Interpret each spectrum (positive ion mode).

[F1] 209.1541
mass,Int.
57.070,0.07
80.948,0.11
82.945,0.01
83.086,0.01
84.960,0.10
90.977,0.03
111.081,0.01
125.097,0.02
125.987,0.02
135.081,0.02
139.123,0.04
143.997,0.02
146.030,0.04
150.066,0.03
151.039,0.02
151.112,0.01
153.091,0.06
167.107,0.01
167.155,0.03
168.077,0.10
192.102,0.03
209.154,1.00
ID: Tentative composition C13H21O2+. This spectrum alone may not be enough to confirm it. RT = 4.8 min

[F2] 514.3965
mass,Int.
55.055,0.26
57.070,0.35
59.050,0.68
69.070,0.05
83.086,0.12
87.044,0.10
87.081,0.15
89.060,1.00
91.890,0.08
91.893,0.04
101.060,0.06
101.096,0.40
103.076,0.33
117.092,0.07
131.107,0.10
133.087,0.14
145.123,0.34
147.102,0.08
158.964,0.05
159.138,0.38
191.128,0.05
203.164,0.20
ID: Tentative composition C25H56NO9+. This spectrum alone may not be enough to confirm it. RT = 4.6 min.
Fragment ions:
- 55.055: C4H7+
- 57.070: C4H9+
- 59.050: C3H7O+
- 69.070: C5H9+
- 83.086: C6H11+
- 87.044: C4H7O2+
- 87.081: C5H11O+
- 89.060: C4H9O2+
- 101.060: C5H9O2+
- 101.096: C6H13O+
- 103.076: C5H11O2+
- 117.092: C6H13O2+
- 131.107: C7H15O2+
- 133.087: C6H13O3+
- 145.123: C8H17O2+
- 147.102: C7H15O3+
- 159.138: C9H19O2+
- 191.128: C9H19O4+
- 203.164: C11H23O3+

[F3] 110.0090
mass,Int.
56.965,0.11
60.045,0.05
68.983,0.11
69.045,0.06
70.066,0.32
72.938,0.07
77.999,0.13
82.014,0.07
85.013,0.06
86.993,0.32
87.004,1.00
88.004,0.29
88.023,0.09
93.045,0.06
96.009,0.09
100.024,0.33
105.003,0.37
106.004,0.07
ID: Likely magnesium adduct ion: MgC3H4NO2+. RT = 4.5 min

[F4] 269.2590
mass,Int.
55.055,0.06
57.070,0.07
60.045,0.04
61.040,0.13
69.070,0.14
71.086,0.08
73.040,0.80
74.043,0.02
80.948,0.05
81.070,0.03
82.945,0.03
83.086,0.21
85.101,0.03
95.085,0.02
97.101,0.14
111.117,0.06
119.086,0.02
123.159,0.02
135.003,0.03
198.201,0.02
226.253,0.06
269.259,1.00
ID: Ion C16H33N2O+, likely [M+H]+ of C16H32N2O; structure open. RT = 4.7 min.
Fragment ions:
- 55.055: C4H7+
- 57.070: C4H9+
- 60.045: C2H6NO+
- 69.070: C5H9+
- 71.086: C5H11+
- 73.040: C2H5N2O+
- 83.086: C6H11+
- 97.101: C7H13+
- 111.117: C8H15+
- 226.253: C15H32N+ (HNCO lost)
- 269.259: C16H33N2O+ (precursor)

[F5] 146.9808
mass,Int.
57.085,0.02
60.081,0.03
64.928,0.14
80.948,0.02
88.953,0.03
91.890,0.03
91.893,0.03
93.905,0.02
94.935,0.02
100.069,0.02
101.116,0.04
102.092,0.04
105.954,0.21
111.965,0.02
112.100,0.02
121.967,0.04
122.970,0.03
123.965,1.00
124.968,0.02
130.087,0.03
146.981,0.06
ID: Likely inorganic or metal-containing ion. RT = 4.7 min

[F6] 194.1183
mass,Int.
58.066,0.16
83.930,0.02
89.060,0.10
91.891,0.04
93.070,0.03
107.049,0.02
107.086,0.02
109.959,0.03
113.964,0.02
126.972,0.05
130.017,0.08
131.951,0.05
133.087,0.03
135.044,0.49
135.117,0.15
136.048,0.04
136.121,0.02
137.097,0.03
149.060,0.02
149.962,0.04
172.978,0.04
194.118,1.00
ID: Tentative composition C11H16NO2+. RT = 4.5 min.
Fragment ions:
- 58.066: C3H8N+
- 93.070: C7H9+
- 107.049: C7H7O+ (C4H9NO lost)
- 107.086: C8H11+ (C3H5NO2 lost)
- 135.044: C8H7O2+ (C3H9N lost)
- 135.117: C10H15+ (CHNO2 lost)
- 137.097: C9H13O+ (C2H3NO lost)
- 149.060: C9H9O2+ (C2H7N lost)
- 194.118: C11H16NO2+ (precursor)
Structure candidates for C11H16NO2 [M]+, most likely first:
- (3-carboxyphenyl)methyl-trimethylazanium, C[N+](C)(C)Cc1cccc(C(=O)O)c1 0.39
- (4-carboxyphenyl)methyl-trimethylazanium, C[N+](C)(C)Cc1ccc(C(=O)O)cc1 0.05
- other 0.56

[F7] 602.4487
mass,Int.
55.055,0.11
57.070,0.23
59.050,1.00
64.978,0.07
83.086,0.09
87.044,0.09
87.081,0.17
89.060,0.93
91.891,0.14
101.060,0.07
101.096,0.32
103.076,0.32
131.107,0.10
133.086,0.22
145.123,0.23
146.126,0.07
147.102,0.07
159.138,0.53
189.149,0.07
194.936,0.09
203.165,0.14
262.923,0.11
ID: Tentatively CCCCCOCCOCCOCCOCCOCCOCCOCCOCCOCCOCCOCCCC or a related isomer (C29H60O11, [M+NH4]+). Class: Organooxygen compounds. RT = 4.6 min.
Fragment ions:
- 55.055: C4H7+
- 57.070: C4H9+
- 59.050: C3H7O+
- 83.086: C6H11+
- 87.044: C4H7O2+
- 87.081: C5H11O+
- 89.060: C4H9O2+
- 101.060: C5H9O2+
- 101.096: C6H13O+
- 103.076: C5H11O2+
- 131.107: C7H15O2+
- 133.086: C6H13O3+
- 145.123: C8H17O2+
- 147.102: C7H15O3+
- 159.138: C9H19O2+
- 189.149: C10H21O3+
- 203.165: C11H23O3+

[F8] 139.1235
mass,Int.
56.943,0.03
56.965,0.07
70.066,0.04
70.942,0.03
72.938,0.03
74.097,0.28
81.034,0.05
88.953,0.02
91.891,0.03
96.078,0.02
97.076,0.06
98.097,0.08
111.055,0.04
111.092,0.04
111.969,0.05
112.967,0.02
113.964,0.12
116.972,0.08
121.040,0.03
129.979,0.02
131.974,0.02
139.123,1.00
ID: Tentative composition C8H15N2+. This spectrum alone may not be enough to confirm it. RT = 4.6 min

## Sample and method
Source: Homo sapiens
Acquired on: Q Exactive
Study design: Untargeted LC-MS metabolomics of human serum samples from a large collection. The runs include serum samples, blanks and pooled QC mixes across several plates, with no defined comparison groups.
Sample metadata: material: serum
Dataset: U19 T1000 Serum Untargeted Metabolomics
Keywords: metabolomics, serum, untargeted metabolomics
